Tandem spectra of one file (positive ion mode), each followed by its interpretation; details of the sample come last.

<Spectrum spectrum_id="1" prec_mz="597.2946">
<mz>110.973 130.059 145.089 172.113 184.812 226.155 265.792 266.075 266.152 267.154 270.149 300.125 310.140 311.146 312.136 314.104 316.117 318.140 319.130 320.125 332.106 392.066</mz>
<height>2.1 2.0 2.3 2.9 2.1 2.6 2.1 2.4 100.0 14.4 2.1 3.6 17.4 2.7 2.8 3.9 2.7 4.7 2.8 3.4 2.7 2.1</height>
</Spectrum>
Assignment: Tentatively Etodolac, CCc1cccc2c3c([nH]c12)C(CC)(CC(=O)O)OCC3 or a related isomer (C17H21NO3, [2M+Na]+). Class: Indoles and derivatives. This ion alone may not settle the call. (p = 0.50). tR 5.1 min.

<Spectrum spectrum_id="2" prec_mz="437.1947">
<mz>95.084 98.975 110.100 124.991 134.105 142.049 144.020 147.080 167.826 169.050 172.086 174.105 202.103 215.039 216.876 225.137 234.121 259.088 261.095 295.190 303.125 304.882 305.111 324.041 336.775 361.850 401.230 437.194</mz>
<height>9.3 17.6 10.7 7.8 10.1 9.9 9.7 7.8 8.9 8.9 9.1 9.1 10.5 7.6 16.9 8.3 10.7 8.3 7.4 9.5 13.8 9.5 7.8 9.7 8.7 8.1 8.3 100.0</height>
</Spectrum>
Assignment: Ion formula probably C24H30NaO6+. This ion alone may not settle the call. tR 5.2 min.

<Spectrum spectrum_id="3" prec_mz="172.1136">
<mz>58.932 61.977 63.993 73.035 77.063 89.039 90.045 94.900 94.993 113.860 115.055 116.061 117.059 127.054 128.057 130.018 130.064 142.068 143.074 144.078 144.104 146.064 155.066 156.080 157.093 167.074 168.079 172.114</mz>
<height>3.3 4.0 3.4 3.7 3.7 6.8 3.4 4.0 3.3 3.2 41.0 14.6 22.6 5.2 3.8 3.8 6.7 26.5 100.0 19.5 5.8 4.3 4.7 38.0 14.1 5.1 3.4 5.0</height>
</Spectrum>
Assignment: Ion C12H14N+, likely [M+H]+ of C12H13N; structure open. (p = 0.81). tR 5.1 min.
Assigned peaks: 89.039 C7H5+ loss of C5H9N | 115.055 C9H7+ loss of C3H7N | 127.054 C10H7+ loss of C2H7N | 130.064 C9H8N+ loss of C3H6 | 156.080 C11H10N+ loss of CH4

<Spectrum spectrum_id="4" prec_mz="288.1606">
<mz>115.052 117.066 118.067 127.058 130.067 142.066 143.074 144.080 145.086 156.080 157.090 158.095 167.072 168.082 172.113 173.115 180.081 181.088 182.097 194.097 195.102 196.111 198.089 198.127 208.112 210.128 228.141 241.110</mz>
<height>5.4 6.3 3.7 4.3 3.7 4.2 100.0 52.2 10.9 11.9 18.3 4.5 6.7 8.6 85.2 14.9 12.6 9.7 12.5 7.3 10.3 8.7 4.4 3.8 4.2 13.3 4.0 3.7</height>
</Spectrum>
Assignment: Tentatively Etodolac, CCc1cccc2c3c([nH]c12)C(CC)(CC(=O)O)OCC3 or a related isomer (C17H21NO3, [M+H]+). Class: Indoles and derivatives. (p = 0.53). tR 5.1 min.
Candidates for C17H21NO3 [M+H]+, with the chance of each: Etodolac, CCc1cccc2c3c([nH]c12)C(CC)(CC(=O)O)OCC3: 0.18 | CCc1cccc2c3c([nH]c12)C(CC)(COC=O)OCC3: 0.04 | CCc1cccc2c3c([nH]c12)C(C(C)CC(=O)O)OCC3: 0.04 | not listed: 0.74
Assigned peaks: 115.052 C9H7+ | 142.066 C10H8N+ | 144.080 C10H10N+ | 156.080 C11H10N+ | 168.082 C12H10N+ | 172.113 C12H14N+ | 182.097 C13H12N+ | 194.097 C14H12N+ loss of C3H10O3 | 195.102 C11H15O3+ loss of C6H7N | 196.111 C14H14N+ loss of C3H8O3 | 198.089 C13H12NO+ loss of C4H10O2 | 208.112 C15H14N+ loss of C2H8O3 | 210.128 C15H16N+ loss of C2H6O3

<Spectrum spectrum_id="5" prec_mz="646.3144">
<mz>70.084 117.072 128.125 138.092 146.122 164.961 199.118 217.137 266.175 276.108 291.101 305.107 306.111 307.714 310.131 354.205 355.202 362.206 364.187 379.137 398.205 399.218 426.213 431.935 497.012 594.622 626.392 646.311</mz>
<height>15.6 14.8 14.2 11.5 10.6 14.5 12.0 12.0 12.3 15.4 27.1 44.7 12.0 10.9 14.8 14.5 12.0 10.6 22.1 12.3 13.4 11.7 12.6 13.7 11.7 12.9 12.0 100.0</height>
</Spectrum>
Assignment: Ion formula probably C39H45NNaO6+. This ion alone may not settle the call. tR 5.2 min.

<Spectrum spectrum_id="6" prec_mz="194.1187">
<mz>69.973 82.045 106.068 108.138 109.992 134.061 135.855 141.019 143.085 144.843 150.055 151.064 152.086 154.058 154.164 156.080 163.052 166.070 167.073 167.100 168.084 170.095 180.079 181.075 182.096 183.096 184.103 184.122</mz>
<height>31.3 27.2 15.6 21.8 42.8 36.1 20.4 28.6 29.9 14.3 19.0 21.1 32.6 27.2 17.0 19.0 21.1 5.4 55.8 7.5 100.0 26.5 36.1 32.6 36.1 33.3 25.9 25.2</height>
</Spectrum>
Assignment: The ion is C11H16NO2+. A better scan would help confirm this. Some main peaks are unassigned, so the spectrum may be mixed. tR 5.1 min.

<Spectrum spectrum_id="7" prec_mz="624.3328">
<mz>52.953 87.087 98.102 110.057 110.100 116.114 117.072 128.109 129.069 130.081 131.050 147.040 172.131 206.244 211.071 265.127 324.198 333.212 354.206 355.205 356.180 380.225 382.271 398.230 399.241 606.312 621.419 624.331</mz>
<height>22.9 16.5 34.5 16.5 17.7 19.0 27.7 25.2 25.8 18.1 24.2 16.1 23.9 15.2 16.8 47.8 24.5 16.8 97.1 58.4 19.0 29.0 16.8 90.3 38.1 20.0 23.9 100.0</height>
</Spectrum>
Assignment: Likely CCCN(CC(O)COc1ccccc1C(=O)CCc1ccccc1)CC(O)COc1ccccc1C(=O)CCc1ccccc1 (C39H45NO6, [M+H]+). (p = 0.72). tR 5.2 min.
Candidates for C39H45NO6 [M+H]+, with the chance of each: CCCN(CC(O)COc1ccccc1C(=O)CCc1ccccc1)CC(O)COc1ccccc1C(=O)CCc1ccccc1: 0.72 | not listed: 0.28
Assigned peaks: 129.069 C10H9+ | 131.050 C9H7O+ | 324.198 C21H26NO2+ | 354.206 C22H28NO3+ (*CN(CCC)CC(O)COc1ccccc1C(=O)CCc1ccccc1) | 355.205 C26H27O+ | 380.225 C24H30NO3+ | 382.271 C25H36NO2+ | 398.230 C24H32NO4+ (*CC(O)CN(CCC)CC(O)COc1ccccc1C(=O)CCc1ccccc1) | 624.331 C39H46NO6+ (precursor)

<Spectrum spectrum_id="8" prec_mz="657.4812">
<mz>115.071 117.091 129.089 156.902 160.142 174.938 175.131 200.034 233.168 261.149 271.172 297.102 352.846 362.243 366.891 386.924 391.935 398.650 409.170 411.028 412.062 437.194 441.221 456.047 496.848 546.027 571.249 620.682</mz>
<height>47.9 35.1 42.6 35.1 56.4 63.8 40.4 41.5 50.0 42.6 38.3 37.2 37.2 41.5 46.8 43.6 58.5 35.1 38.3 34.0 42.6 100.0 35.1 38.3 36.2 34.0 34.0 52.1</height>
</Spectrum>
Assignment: Ion formula probably C33H69O12+. This spectrum alone may not be enough to confirm it. Some main peaks are unassigned, so the spectrum may be mixed. tR 5.1 min.

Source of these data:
Instrument: maXis
Preparation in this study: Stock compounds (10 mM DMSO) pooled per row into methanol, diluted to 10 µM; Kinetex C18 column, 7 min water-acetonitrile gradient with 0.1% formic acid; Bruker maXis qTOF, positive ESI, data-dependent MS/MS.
Run details: dose: 10 µM; extract: methanol; run type: standard
Study: NIH Pharmacologically Active Library
